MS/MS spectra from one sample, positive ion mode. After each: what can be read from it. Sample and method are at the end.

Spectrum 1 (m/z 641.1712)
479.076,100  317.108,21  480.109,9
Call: Best ion formula, uncertain: C28H33O17+. This scan alone may not settle the call. Much of the strong signal is not assigned to this ion. tR 2233 s. Collision energy 35.

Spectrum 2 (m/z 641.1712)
481.084,100 [C17H21O16+]  480.269,44  479.169,23  319.151,17  317.091,17  318.047,11
Call: Best ion formula, uncertain: C28H33O17+. This scan alone may not settle the call. tR 2234 s. Collision energy 35.
Structure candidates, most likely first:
  Petunidin 3,5-O-diglucoside, COc1cc(-c2[o+]c3cc(O)cc(OC4OC(CO)C(O)C(O)C4O)c3cc2OC2OC(CO)C(O)C(O)C2O)cc(O)c1O as [M]+ 0.09
  COc1cc(-c2oc3cc(O)cc(O)c3c(=O)c2OC2OC(CO)C(O)C(O)C2O)ccc1OC1OC(O)C(O)C(O)C1CO as [M+H]+ 0.05
  none of these 0.86

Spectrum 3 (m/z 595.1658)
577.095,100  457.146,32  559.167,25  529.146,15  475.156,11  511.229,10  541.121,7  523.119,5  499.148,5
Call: Best ion formula, uncertain: C27H31O15+. This scan alone may not settle the call. Much of the strong signal is not assigned to this ion. tR 2246 s. Collision energy 35.

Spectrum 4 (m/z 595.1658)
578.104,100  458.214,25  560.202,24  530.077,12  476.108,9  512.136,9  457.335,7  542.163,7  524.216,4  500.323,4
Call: Best ion formula, uncertain: C27H31O15+. This scan alone may not settle the call. Much of the strong signal is not assigned to this ion. tR 2247 s. Collision energy 35.

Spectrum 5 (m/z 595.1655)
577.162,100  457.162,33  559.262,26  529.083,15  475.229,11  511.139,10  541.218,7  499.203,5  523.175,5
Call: Best ion formula, uncertain: C27H31O15+. This scan alone may not settle the call. tR 2249 s. Collision energy 35.

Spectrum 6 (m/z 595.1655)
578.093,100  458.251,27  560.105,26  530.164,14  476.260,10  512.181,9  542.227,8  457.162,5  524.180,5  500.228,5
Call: Best ion formula, uncertain: C27H31O15+. Much of the strong signal is not assigned to this ion. tR 2250 s. Collision energy 35.

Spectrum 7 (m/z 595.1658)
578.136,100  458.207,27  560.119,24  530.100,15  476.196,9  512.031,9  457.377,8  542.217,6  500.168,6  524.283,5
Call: Best ion formula, uncertain: C27H31O15+. This scan alone may not settle the call. tR 2252 s. Collision energy 35.

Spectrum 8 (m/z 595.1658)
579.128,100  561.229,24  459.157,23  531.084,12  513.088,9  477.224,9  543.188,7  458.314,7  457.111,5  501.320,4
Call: Best ion formula, uncertain: C27H31O15+. This scan alone may not settle the call. Much of the strong signal is not assigned to this ion. tR 2253 s. Collision energy 35.

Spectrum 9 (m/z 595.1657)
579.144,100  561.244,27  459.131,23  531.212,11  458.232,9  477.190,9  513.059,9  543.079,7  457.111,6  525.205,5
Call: Best ion formula, uncertain: C27H31O15+. This scan alone may not settle the call. Much of the strong signal is not assigned to this ion. tR 2257 s. Collision energy 35.

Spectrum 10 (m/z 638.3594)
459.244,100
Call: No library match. Tentative formulas, best first: C37H53NO6P+ (87% of fragment height). tR 2261 s. Collision energy 35.

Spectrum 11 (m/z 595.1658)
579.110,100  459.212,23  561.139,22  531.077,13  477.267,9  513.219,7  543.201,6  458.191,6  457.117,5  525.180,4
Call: Best ion formula, uncertain: C27H31O15+. This scan alone may not settle the call. Much of the strong signal is not assigned to this ion. tR 2262 s. Collision energy 35.

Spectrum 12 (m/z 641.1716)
480.052,100 [C20H16O14+•]  479.101,41 [C18H23O15+]  318.289,20  624.191,20  317.065,20 [C16H13O7+]  481.348,16  625.316,10  461.318,6  348.231,5
Call: Best ion formula, uncertain: C28H33O17+. tR 2268 s. Collision energy 35.

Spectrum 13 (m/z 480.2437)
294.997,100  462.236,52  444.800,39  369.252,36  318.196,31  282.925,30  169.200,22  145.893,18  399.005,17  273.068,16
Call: Best ion formula, uncertain: C21H38NO11+. Much of the strong signal is not assigned to this ion. tR 2278 s. Collision energy 35.

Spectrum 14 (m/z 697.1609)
287.060,100 [C8H15O11+]  449.036,60 [C19H13O13+]  535.030,24  329.086,8 [C14H17O9+]  517.121,6
Call: Best ion formula, uncertain: C30H33O19+. tR 2296 s. Collision energy 35.
Structure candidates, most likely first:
  Cyanidin 3-O-(6''-malonyl-3''-glucosyl-glucoside), O=C(O)CC(=O)OCC1OC(Oc2cc3c(O)cc(O)cc3[o+]c2-c2ccc(O)c(O)c2)C(O)C(OC2OC(CO)C(O)C(O)C2O)C1O as [M]+ 0.16
  Luteolin 7-O-(6''-O-malonyl)-diglucoside, O=C(O)CC(=O)OCC1OC(OCC2OC(Oc3cc(O)c4c(=O)cc(-c5ccc(O)c(O)c5)oc4c3)C(O)C(O)C2O)C(O)C(O)C1O as [M+H]+ 0.04
  Kaempferol 3-(6''-malonylglucoside)-7-glucoside, O=C(O)CC(=O)OCC1OC(Oc2c(-c3ccc(O)cc3)oc3cc(OC4OC(CO)C(O)C(O)C4O)cc(O)c3c2=O)C(O)C(O)C1O as [M+H]+ 0.03
  none of these 0.77

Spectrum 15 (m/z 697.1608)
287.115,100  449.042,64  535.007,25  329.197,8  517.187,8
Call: Composition C30H33O19+; not identified further. This scan alone may not settle the call. tR 2299 s. Collision energy 35.

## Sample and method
Listed for the study as a whole: Petroselinum crispum, blank sample
Mass spectrometer: LTQ-FT (Thermo Fisher Scientific)
Run details: treatment: greenhouse grown, 34S labeled; cultivar: Paramount; tissue: shoot; organism: Petroselinum crispum
Project: LC-MS analysis of parsley
